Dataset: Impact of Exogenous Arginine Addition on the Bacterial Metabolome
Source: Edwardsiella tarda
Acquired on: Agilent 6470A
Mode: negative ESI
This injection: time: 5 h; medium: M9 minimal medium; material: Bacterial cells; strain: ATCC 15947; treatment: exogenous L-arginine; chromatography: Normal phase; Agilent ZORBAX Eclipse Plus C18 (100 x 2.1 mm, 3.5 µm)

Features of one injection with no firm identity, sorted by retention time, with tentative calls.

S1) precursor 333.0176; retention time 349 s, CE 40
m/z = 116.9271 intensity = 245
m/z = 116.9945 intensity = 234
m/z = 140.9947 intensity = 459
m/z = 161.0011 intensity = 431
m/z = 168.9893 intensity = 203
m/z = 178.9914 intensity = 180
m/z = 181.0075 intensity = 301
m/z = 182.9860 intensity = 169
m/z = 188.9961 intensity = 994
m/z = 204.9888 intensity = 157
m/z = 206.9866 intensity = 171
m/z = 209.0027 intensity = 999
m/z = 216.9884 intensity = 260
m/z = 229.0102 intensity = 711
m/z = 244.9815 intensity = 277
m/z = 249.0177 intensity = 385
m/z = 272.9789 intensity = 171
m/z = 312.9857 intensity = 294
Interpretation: Likely cobalt adduct ion: CoC7H18N2O7S-.

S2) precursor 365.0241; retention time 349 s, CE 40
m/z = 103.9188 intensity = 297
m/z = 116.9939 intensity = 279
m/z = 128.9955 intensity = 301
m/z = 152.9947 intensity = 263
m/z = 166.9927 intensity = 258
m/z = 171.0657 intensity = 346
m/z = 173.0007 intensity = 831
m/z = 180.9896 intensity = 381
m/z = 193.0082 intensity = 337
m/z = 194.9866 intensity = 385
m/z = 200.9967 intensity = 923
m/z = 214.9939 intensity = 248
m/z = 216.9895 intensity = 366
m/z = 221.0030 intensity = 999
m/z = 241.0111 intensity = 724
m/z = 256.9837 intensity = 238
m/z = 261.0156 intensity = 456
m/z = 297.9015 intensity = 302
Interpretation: Formula candidates: C17H14ClO5S-, score 0.23. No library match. The spectrum may be mixed.

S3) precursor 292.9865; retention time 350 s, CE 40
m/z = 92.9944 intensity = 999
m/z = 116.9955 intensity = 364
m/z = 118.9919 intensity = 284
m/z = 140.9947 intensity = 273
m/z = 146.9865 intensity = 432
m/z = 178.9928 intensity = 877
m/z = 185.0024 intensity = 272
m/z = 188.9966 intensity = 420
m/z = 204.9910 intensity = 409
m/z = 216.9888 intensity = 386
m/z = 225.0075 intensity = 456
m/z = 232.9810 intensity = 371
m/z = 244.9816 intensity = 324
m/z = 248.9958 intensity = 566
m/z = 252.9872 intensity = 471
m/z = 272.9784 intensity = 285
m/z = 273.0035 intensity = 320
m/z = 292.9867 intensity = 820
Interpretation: Likely copper adduct ion: CuC11H8N3O3-. The spectrum may be mixed.

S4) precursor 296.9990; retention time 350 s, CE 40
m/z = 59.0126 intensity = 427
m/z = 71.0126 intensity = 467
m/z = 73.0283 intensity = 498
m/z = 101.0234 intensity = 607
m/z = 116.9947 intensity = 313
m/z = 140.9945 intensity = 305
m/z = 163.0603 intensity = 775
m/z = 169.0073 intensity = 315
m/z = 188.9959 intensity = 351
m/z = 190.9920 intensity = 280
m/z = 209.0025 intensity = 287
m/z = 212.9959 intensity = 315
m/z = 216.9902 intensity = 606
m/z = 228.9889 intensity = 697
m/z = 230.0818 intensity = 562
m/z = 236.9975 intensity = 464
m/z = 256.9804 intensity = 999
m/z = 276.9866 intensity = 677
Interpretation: Tentative composition C8H4F3N2O7-. Another ion of the same compound would help confirm this. The spectrum may be mixed.

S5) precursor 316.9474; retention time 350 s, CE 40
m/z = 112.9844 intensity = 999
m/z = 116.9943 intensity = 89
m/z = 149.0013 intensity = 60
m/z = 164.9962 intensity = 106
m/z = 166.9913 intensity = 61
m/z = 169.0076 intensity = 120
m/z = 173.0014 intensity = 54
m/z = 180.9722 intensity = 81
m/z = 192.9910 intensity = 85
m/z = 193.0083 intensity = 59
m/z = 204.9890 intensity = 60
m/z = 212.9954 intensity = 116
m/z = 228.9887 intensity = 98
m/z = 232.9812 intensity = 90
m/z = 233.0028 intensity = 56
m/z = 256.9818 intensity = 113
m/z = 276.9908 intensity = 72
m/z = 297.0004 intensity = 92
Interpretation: Likely salt cluster ion: C5HO6F6Na2-. A better scan would help confirm this. The spectrum may be mixed.

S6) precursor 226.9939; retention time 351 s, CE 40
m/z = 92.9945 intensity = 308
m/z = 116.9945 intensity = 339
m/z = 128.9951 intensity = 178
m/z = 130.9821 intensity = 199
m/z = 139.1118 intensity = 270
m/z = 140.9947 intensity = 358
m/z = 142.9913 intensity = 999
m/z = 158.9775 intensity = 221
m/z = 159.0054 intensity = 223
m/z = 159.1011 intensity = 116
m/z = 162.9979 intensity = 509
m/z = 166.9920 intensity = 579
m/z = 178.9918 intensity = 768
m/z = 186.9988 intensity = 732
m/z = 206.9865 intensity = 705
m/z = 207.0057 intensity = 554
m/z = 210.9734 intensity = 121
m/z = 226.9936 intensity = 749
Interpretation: Tentative composition C5H2F7O2-.
Peak formulas, by exact mass: 92.9945: C3F3- | 116.9945: C5F3- | 128.9951: C3HF4O- | 142.9913: C4F5- | 162.9979: C4HF6- | 166.9920: C3HF6O- | 178.9918: C4HF6O- | 206.9865: C5HF6O2- | 226.9936: C5H2F7O2- precursor

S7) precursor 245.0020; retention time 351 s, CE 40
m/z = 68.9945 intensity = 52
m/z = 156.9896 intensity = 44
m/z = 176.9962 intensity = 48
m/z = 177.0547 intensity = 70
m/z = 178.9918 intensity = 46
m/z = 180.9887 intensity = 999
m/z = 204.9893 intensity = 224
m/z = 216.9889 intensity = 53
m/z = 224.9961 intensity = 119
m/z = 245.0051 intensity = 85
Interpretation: Tentative composition C8H3F6O2-. Another ion of the same compound would help confirm this. Much of the strong signal is not assigned to this ion. The spectrum may be mixed.

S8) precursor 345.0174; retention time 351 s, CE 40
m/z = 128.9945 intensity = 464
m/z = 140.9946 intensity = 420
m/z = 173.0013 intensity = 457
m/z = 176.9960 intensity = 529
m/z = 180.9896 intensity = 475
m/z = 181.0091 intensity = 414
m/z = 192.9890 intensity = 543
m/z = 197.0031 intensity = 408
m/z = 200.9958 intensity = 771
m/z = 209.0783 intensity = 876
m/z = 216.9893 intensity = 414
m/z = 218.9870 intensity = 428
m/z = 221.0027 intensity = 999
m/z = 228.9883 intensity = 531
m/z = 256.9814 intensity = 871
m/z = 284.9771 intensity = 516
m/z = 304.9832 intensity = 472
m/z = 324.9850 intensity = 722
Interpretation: Formula candidates: C8H14N2O9PS-, score 0.18. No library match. The spectrum may be mixed.

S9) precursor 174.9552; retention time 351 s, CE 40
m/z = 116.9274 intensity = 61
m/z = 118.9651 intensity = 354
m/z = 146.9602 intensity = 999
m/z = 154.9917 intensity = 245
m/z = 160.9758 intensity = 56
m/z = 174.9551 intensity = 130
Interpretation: Likely inorganic or metal-containing ion.

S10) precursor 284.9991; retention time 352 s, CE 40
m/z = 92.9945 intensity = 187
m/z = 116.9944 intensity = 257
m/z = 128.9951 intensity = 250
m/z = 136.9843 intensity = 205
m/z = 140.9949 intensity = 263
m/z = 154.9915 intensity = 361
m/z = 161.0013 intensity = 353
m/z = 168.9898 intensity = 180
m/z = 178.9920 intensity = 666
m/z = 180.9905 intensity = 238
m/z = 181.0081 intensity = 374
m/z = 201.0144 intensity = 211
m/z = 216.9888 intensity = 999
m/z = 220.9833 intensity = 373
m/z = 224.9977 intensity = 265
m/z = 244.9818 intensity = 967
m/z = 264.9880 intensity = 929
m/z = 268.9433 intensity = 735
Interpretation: Precursor loses CH2O2 + H2O to 220.9833. Formula: undetermined. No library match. The spectrum may be mixed.

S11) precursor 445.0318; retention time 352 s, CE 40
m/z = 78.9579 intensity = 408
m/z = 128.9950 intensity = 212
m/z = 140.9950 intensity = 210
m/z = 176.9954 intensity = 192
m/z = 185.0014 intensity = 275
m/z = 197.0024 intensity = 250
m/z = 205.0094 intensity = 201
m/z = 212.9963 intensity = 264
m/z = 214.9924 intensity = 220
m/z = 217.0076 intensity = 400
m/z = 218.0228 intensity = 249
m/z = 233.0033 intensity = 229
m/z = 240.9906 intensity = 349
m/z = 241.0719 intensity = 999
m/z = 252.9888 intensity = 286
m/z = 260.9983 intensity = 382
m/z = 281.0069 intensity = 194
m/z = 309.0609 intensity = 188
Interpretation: Formula candidates: C22H18ClO4S2-, score 0.15. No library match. The spectrum may be mixed.

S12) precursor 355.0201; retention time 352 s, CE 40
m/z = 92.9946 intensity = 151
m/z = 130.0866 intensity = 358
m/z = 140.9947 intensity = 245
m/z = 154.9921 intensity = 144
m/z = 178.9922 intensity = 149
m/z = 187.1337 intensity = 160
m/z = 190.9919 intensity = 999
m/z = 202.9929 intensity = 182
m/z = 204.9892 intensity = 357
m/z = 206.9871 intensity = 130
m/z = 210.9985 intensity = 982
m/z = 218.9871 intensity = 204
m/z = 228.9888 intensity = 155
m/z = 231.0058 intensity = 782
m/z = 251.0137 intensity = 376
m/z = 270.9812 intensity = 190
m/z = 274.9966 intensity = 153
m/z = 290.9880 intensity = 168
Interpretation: Formula candidates: C9H12N2O11P-, score 0.20. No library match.

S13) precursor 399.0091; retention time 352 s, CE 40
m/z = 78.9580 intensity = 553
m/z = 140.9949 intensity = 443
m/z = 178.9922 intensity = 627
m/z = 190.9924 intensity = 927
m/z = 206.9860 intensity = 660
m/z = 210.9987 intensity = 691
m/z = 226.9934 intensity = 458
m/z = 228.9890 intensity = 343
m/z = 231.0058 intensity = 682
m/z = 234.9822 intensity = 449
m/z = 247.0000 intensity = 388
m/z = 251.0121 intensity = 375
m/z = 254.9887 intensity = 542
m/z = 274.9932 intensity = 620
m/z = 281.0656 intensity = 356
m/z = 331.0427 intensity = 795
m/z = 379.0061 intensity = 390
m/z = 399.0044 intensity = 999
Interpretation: Formula candidates: C17H16ClO5S2-, score 0.10. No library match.

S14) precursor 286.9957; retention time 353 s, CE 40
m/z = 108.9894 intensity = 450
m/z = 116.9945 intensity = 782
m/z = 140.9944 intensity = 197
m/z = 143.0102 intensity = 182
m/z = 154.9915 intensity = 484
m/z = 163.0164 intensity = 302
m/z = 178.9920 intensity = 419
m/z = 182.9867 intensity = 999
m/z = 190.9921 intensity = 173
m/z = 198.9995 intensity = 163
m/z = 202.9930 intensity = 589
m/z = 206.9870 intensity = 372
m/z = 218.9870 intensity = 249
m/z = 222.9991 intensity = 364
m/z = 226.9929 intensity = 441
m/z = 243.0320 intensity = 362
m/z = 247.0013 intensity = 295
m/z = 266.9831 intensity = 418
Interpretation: Tentative composition C9H4F5O5-. Another ion of the same compound would help confirm this. The spectrum may be mixed.
Peak formulas, by exact mass: 108.9894: C3F3O- | 116.9945: C5F3- | 143.0102: C7H2F3- | 163.0164: C7H3F4- | 178.9920: C7F5- | 182.9867: C6F5O- | 190.9921: C8F5- | 198.9995: C9H2F3O2- | 206.9870: C8F5O-

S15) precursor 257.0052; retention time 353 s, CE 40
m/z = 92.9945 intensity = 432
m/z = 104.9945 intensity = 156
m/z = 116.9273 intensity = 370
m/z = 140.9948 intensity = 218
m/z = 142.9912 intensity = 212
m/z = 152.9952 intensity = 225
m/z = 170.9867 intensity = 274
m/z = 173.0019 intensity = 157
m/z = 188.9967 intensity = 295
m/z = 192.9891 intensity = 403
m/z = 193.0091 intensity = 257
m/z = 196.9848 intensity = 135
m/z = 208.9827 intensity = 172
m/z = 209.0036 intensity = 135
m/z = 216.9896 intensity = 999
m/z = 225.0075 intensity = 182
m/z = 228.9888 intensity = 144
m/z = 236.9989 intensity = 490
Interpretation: Precursor loses HF to 236.9989, C2H4O2 to 196.9848, CH2O2 + H2O to 192.9891. Formula: undetermined. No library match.
